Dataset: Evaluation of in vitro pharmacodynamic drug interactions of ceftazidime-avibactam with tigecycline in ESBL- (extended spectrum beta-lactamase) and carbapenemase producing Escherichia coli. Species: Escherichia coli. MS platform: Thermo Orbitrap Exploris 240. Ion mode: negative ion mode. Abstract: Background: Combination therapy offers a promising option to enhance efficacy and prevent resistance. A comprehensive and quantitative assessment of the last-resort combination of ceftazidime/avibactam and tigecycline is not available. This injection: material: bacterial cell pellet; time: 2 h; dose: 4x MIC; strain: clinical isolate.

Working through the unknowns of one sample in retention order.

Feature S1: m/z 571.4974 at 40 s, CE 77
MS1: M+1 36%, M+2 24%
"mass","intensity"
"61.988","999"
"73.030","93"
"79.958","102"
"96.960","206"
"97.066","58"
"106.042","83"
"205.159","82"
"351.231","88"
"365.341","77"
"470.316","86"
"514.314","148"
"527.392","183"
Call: Ion formula probably C34H68ClN2O2-. This ion alone may not settle the call. Some main peaks are unassigned, so the spectrum may be mixed.

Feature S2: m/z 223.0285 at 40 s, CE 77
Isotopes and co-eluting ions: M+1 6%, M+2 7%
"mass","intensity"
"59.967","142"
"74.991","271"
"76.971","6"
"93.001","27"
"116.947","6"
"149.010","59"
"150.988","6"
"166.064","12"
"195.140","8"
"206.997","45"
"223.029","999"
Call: Ranked ion formulas (unconfirmed): C7H11O6S- (82% of fragment height). If right, neutral C7H12O6S, [M-H]-. Under C7H11O6S-: assigned ions: 206.997 C6H7O6S-, 149.010 C4H5O6-, 93.001 C2H5O2S-, 74.991 C2H3OS-. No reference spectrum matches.

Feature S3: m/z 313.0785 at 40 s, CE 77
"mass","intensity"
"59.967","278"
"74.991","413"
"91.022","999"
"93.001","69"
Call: Ranked ion formulas (unconfirmed): C11H21O6S2- (95% of fragment height). If right, neutral C11H22O6S2, [M-H]-. Under C11H21O6S2-: fragments: 93.001 C2H5O2S-, 91.022 C3H7OS-, 74.991 C2H3OS-. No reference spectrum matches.

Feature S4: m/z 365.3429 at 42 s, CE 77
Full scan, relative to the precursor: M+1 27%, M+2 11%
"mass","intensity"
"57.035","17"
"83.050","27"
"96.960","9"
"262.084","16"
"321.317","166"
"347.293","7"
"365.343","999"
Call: Likely formula C24H46O2 ([M-H]-, ion C24H45O2-). Class: Fatty Acyls. Confidence 0.85.
Assigned peaks: 57.035 = C3H5O- | 83.050 = C5H7O- | 321.317 = C22H41O- (C2H4O lost) | 365.343 = C24H45O2- (precursor)

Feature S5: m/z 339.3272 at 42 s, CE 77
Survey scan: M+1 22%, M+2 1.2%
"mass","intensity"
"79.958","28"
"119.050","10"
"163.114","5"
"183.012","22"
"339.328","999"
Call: Ion formula probably C22H43O2-. May be an in-source fragment.

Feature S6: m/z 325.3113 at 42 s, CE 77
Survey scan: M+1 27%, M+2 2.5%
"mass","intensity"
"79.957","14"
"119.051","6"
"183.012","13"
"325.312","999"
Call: Ion formula probably C21H41O2-.

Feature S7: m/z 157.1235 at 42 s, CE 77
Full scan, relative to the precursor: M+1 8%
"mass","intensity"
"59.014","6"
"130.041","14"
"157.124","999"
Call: Composition C9H17O2-; not identified further. A better scan would help confirm this.

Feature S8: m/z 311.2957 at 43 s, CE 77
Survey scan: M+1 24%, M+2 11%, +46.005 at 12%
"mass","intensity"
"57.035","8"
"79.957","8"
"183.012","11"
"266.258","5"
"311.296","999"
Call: Composition C20H39O2-; not identified further. A better scan would help confirm this.
